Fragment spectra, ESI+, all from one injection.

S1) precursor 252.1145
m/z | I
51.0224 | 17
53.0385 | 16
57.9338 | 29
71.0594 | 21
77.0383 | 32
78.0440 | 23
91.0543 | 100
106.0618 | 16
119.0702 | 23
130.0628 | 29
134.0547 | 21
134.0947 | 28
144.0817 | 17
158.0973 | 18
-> Ion formula probably C13H19NO2P+. This scan alone may not settle the call. tR 99 s.

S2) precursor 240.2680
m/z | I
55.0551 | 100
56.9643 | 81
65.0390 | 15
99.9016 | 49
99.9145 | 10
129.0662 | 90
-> Ion formula probably C16H34N+. Some main peaks are unassigned, so the spectrum may be mixed. tR 104 s.

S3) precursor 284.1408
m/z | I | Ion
58.0647 | 51 | C3H8N+
76.9788 | 36 | C2H2ClO+
91.0515 | 49 | 
106.0641 | 49 | C7H8N+
108.0798 | 70 | C7H10N+
119.0821 | 58 | 
120.0800 | 58 | C8H10N+
132.0814 | 52 | C9H10N+
133.0881 | 81 | 
134.0962 | 87 | C9H12N+
143.0717 | 36 | 
148.1118 | 45 | C10H14N+
176.1439 | 100 | C12H18N+
177.1463 | 47 | 
-> Tentatively Metolachlor, CCc1cccc(C)c1N(C(=O)CCl)C(C)COC (C15H22ClNO2, [M+H]+). Class: Benzene and substituted derivatives. tR 100 s.
Ranked candidates for C15H22ClNO2 [M+H]+: 0.62 Metolachlor, CCc1cccc(C)c1N(C(=O)CCl)C(C)COC; 0.09 Delachlor, Cc1cccc(C)c1N(COCC(C)C)C(=O)CCl; 0.03 CCc1cccc(C)c1N(CC(C)OC)C(=O)CCl; 0.03 CCc1cccc(C)c1N(C(=O)CCl)C(CC)OC; 0.23 something else

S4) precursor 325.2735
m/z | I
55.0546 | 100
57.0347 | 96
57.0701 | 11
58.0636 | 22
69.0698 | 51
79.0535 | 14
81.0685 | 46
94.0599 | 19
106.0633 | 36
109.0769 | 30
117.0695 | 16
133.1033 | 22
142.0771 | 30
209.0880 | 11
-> Ion formula probably C20H37O3+. tR 103 s.

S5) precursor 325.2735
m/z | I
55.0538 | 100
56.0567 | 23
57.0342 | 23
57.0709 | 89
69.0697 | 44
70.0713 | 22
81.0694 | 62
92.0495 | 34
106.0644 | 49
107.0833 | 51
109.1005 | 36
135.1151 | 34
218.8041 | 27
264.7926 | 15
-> Ion formula probably C20H37O3+. May be an in-source fragment. tR 105 s.

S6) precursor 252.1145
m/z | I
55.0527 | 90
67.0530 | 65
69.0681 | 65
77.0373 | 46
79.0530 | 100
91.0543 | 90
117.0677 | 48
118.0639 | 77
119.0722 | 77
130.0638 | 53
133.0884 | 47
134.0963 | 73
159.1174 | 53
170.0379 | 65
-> Ion formula probably C13H19NO2P+. This scan alone may not settle the call. tR 101 s.

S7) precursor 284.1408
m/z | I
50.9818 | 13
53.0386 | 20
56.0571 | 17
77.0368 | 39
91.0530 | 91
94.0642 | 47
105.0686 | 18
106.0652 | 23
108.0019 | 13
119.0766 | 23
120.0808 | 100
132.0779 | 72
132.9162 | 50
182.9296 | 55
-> The ion is C15H23ClNO2+. This scan alone may not settle the call. tR 101 s.

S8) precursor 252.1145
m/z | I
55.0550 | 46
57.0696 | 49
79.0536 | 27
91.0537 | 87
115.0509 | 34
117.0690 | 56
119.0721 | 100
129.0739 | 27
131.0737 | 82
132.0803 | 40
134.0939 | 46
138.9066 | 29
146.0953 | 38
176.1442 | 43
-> Ion formula probably C13H19NO2P+. This scan alone may not settle the call. tR 100 s.

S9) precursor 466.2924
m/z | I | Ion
55.0544 | 100 | C4H7+
57.0331 | 14 | C3H5O+
57.0698 | 27 | C4H9+
67.0533 | 15 | C5H7+
69.0697 | 77 | C5H9+
71.0854 | 11 | C5H11+
79.0541 | 14 | C6H7+
81.0693 | 51 | C6H9+
83.0716 | 10 | 
93.0691 | 15 | C7H9+
95.0842 | 12 | 
97.0637 | 15 | 
97.1002 | 18 | C7H13+
283.2147 | 9 | 
-> Ion formula probably C22H45NO7P+. Class: Glycerophospholipids. This scan alone may not settle the call. tR 102 s.

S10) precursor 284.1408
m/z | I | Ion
55.0536 | 27 | C4H7+
65.0392 | 35 | C5H5+
77.0395 | 55 | C6H5+
91.0541 | 84 | C7H7+
92.0587 | 25 | 
103.0533 | 23 | C8H7+
105.0683 | 21 | 
106.0648 | 57 | C7H8N+
107.0724 | 27 | C7H9N+•
115.0541 | 100 | C9H7+
119.0720 | 53 | C8H9N+•
132.0790 | 33 | 
144.0793 | 40 | 
146.0935 | 29 | 
-> Tentatively Metolachlor, CCc1cccc(C)c1N(C(=O)CCl)C(C)COC (C15H22ClNO2, [M+H]+). Class: Benzene and substituted derivatives. tR 98 s.
Ranked candidates for C15H22ClNO2 [M+H]+: 0.62 Metolachlor, CCc1cccc(C)c1N(C(=O)CCl)C(C)COC; 0.38 something else

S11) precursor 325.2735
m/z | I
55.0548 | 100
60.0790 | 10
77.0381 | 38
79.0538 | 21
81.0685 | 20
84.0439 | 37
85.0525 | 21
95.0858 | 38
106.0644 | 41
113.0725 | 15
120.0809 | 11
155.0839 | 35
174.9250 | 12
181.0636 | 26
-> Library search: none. No formula scored well. By mass alone: 120.0809 C8H10N+, 106.0644 C7H8N+, 95.0858 C7H11+, 84.0439 C4H6NO+, 79.0538 C6H7+, 77.0381 C6H5+, 55.0548 C4H7+. Possible markers: 84.0439 (glutamate or glutamine fragment). tR 105 s.

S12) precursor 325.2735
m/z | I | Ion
55.0544 | 100 | C4H7+
57.0703 | 90 | C4H9+
67.0525 | 5 | 
73.0104 | 26 | 
79.0406 | 39 | 
81.0683 | 18 | 
91.0534 | 25 | C7H7+
95.0500 | 18 | C6H7O+
106.0647 | 22 | 
109.9683 | 37 | 
117.0687 | 12 | 
133.1017 | 19 | C10H13+
142.0757 | 11 | 
206.0946 | 18 | 
-> Ion formula probably C20H37O3+. tR 104 s.

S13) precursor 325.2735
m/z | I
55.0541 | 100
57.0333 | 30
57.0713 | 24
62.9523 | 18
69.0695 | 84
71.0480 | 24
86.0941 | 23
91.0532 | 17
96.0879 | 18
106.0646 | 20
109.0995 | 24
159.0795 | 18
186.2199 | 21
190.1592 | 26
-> Ion formula probably C20H37O3+. tR 103 s.

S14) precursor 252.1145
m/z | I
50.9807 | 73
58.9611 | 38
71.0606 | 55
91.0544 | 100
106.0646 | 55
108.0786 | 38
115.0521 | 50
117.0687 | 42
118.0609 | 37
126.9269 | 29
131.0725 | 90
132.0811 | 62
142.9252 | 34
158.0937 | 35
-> Ion formula probably C13H19NO2P+. This scan alone may not settle the call. Some main peaks are unassigned, so the spectrum may be mixed. tR 101 s.

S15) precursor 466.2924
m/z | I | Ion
55.0541 | 100 | C4H7+
57.0705 | 18 | C4H9+
60.0822 | 17 | 
69.0332 | 13 | C4H5O+
69.0697 | 29 | C5H9+
71.0511 | 18 | 
79.0529 | 20 | 
81.0701 | 32 | C6H9+
82.0723 | 16 | 
83.0857 | 59 | C6H11+
86.0970 | 17 | C5H12N+
89.0589 | 14 | C4H9O2+
95.0841 | 13 | 
106.0638 | 22 | 
-> Tentatively the lipid LPE 17:1 (C22H44NO7P, [M+H]+). This scan alone may not settle the call. tR 107 s.

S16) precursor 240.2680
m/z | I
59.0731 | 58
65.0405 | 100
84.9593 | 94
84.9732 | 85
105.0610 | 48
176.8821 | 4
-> The ion is C16H34N+. This scan alone may not settle the call. Some main peaks are unassigned, so the spectrum may be mixed. tR 96 s.

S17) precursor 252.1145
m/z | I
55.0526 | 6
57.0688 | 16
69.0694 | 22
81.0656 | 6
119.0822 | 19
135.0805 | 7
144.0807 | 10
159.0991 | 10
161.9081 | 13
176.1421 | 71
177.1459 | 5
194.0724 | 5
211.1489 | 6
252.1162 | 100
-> Ion formula probably C13H19NO2P+. This scan alone may not settle the call. tR 100 s.

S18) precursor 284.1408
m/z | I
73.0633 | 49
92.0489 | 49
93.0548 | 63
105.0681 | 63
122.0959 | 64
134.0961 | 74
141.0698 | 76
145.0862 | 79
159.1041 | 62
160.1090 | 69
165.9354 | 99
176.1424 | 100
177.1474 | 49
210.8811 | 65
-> Tentatively Metolachlor, CCc1cccc(C)c1N(C(=O)CCl)C(C)COC (C15H22ClNO2, [M+H]+). tR 101 s.

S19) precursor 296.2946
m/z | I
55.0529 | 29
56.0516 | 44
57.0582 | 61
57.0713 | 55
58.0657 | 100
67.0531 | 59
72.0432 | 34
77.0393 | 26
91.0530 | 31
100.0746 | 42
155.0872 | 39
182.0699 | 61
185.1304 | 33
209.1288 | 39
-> Ion formula probably C19H38NO+. tR 101 s.

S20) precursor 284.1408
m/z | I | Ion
69.0708 | 6 | C5H9+
108.0815 | 5 | C7H10N+
119.0841 | 7 | 
146.0997 | 5 | 
147.1182 | 7 | 
176.1428 | 46 | C12H18N+
180.1025 | 7 | C10H14NO2+
184.0512 | 4 | C9H11ClNO+
184.9334 | 7 | 
234.1049 | 5 | C14H17ClN+ (loss of CH6O2)
252.1147 | 100 | C14H19ClNO+ (loss of CH4O)
253.1180 | 13 | 
254.1116 | 61 | 
268.2986 | 11 | 
-> Tentatively Metolachlor, CCc1cccc(C)c1N(C(=O)CCl)C(C)COC (C15H22ClNO2, [M+H]+). Class: Benzene and substituted derivatives. tR 99 s.
Ranked candidates for C15H22ClNO2 [M+H]+: 0.66 Metolachlor, CCc1cccc(C)c1N(C(=O)CCl)C(C)COC; 0.34 something else

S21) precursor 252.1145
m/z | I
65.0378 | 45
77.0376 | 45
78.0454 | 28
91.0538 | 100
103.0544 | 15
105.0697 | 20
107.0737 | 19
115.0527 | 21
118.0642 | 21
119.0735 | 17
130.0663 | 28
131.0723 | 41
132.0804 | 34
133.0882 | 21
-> Ion formula probably C13H19NO2P+. This scan alone may not settle the call. tR 97 s.

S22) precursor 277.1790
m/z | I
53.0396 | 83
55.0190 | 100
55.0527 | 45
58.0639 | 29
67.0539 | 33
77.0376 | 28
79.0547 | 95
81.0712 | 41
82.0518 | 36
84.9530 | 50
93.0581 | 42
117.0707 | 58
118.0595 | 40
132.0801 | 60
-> The ion is C17H25O3+. This scan alone may not settle the call. tR 100 s.

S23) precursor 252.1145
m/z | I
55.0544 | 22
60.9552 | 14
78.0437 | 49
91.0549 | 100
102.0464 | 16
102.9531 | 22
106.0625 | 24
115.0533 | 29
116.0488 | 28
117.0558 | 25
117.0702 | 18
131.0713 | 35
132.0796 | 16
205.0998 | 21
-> Ion formula probably C13H19NO2P+. This scan alone may not settle the call. tR 100 s.

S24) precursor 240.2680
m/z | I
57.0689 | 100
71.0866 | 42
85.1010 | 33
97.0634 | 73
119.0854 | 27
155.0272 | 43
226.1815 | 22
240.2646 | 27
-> The ion is C16H34N+. This scan alone may not settle the call. tR 106 s.

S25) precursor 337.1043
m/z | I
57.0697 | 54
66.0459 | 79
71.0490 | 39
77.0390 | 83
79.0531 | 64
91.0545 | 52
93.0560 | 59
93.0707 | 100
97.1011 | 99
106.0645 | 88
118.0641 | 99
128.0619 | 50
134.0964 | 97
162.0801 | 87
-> Ion formula probably C18H18NaO5+. This scan alone may not settle the call. tR 106 s.

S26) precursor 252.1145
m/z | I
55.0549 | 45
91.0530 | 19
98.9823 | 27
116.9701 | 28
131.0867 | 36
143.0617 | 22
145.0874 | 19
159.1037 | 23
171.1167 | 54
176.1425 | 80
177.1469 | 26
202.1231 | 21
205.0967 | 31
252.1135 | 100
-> Ion formula probably C13H19NO2P+. This scan alone may not settle the call. tR 101 s.

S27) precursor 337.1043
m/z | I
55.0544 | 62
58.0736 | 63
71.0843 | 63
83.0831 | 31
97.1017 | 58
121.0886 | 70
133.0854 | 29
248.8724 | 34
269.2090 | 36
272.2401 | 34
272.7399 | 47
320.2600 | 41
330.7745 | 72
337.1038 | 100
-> Ion formula probably C18H18NaO5+. This scan alone may not settle the call. Some main peaks are unassigned, so the spectrum may be mixed. tR 106 s.

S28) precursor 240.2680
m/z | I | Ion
55.0544 | 40 | C4H7+
57.0708 | 27 | C4H9+
69.0704 | 71 | C5H9+
81.0689 | 14 | C6H9+
83.0848 | 100 | C6H11+
85.1017 | 13 | C6H13+
86.0970 | 28 | C5H12N+
119.0849 | 7 | 
154.0758 | 14 | 
160.0874 | 13 | 
185.1347 | 10 | 
222.1266 | 13 | 
222.8819 | 16 | 
240.2655 | 16 | 
-> C16H34N+; most likely C16H33N as [M+H]+. No structure assigned. tR 105 s.

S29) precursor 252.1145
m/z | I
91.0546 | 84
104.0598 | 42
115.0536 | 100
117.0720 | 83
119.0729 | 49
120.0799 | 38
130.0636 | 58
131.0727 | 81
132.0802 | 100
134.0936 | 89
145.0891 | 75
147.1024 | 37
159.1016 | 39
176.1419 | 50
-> Ion formula probably C13H19NO2P+. This scan alone may not settle the call. tR 99 s.

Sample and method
Source: Tunicata
Instrument: 6545 Q-TOF LC/MS
Preparation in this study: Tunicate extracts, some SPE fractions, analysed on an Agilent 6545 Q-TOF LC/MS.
Material: tunicate
Method: Agilent 6545 Q-TOF LC/MS
Title: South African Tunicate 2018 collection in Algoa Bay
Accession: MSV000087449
